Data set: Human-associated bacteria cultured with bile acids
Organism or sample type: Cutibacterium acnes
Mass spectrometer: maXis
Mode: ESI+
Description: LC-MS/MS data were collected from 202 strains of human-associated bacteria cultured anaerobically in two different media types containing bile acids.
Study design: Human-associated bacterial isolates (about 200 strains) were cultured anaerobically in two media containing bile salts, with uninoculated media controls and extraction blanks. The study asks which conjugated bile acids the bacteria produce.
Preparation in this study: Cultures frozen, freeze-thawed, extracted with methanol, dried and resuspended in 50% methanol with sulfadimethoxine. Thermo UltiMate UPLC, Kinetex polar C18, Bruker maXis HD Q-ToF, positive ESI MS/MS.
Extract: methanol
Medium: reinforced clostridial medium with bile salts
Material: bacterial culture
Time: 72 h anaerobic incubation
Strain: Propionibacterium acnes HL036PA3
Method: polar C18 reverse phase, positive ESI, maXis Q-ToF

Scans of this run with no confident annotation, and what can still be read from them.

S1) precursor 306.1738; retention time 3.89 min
90.9755 4
104.9997 100 C3H5O2S+
106.0027 7
115.0610 4
148.0442 12
176.0431 5
177.0217 23 C6H9O4S+ (loss of C8H19N)
222.9021 6
300.8501 4
303.1456 5
-> Tentative composition C14H28NO4S+. This scan alone may not settle the call.

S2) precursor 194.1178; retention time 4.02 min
82.0633 8
99.0625 12
107.0490 88 C7H7O+ (loss of C4H9NO)
108.0520 15
133.1035 8
135.0437 100 C8H7O2+ (loss of C3H9N)
136.0481 8
150.0166 8
154.0801 9
174.0861 8
-> Ion formula C11H16NO2+; adduct and structure open. This scan alone may not settle the call.
Structure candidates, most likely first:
  (4-carboxyphenyl)methyl-trimethylazanium, C[N+](C)(C)Cc1ccc(C(=O)O)cc1 as [M]+: 0.13
  2-phenyl-2-(trimethylazaniumyl)acetate, C[N+](C)(C)C(C(=O)[O-])c1ccccc1 as [M+H]+: 0.03
  C[N+](C)(C)CC(=O)c1ccc(O)cc1 as [M]+ (in silico): 0.03
  other: 0.81

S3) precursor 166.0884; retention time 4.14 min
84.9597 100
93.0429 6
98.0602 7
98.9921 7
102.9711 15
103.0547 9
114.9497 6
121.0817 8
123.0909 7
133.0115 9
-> Small ions: 103.0547 C8H7+, 98.0602 C5H8NO+.

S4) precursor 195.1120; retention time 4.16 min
98.0582 9
98.9854 11
107.0495 55 C7H7O+ (loss of C3H8N2O)
108.0552 7
119.0861 13 C9H11+ (loss of CH4N2O2)
135.0445 100 C8H7O2+ (loss of C2H8N2)
136.0494 17
149.9834 8
150.0361 7
154.0706 8
-> Ion formula C10H15N2O2+; adduct and structure open. This scan alone may not settle the call.
Structure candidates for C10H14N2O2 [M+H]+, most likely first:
  2-aminoethyl 4-(aminomethyl)benzoate, NCCOC(=O)c1ccc(CN)cc1: 0.05
  N-(2-aminoethyl)-2-(4-hydroxyphenyl)acetamide, NCCNC(=O)Cc1ccc(O)cc1: 0.03
  4-[(2-aminoethylamino)methyl]benzoic acid, NCCNCc1ccc(C(=O)O)cc1: 0.03
  other: 0.89

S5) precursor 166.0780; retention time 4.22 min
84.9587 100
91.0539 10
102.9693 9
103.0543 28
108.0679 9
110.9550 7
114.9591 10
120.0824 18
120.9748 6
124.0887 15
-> Not annotated.

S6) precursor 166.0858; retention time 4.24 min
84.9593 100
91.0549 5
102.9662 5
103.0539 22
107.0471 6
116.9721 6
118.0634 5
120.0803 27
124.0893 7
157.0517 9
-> Ion formula C9H12NO2+; adduct and structure open. Much of the strong signal is not assigned to this ion.

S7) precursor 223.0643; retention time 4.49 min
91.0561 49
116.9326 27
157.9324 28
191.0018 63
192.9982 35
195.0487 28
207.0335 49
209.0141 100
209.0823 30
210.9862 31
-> Tentative composition C9H19S3+. Much of the strong signal is not assigned to this ion.

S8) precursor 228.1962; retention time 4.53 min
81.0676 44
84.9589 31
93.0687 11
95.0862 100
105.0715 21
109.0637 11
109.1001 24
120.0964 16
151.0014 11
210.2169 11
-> Ion formula C13H26NO2+; adduct and structure open.

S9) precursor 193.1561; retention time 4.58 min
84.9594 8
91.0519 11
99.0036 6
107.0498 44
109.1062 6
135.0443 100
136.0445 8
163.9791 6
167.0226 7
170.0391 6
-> No annotation.

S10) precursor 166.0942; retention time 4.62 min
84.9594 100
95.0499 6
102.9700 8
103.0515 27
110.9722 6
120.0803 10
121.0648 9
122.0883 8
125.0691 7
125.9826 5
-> Not annotated.

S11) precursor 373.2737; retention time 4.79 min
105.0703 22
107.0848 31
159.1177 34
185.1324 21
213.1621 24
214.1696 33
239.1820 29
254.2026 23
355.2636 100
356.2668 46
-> Ion formula C24H37O3+; adduct and structure open.

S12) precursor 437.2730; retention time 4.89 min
147.1173 17 C11H15+
161.1345 7
337.2523 7 C24H33O+ (loss of CH8O3S)
355.2643 100
356.2680 16
409.1862 23
410.1844 12
427.1900 27
428.1899 7
434.2868 20
-> Tentative composition C25H41O4S+. This scan alone may not settle the call.

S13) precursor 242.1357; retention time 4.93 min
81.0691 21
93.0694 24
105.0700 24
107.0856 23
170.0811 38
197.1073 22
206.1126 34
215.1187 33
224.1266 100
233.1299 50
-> No confident match or formula.

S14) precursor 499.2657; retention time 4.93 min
215.1772 5
254.2078 6
337.2551 5
355.2613 13
409.1862 4
453.2593 100 C26H38NaO5+ (loss of CH2O2)
454.2630 32
455.2634 5
456.2762 4
471.2730 8 C26H40NaO6+ (loss of CO)
-> Tentative composition C27H40NaO7+. This scan alone may not settle the call.

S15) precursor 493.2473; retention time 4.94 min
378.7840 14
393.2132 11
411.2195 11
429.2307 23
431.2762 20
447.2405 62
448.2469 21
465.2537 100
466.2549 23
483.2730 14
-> Tentative composition C27H33N4O5+. This scan alone may not settle the call.
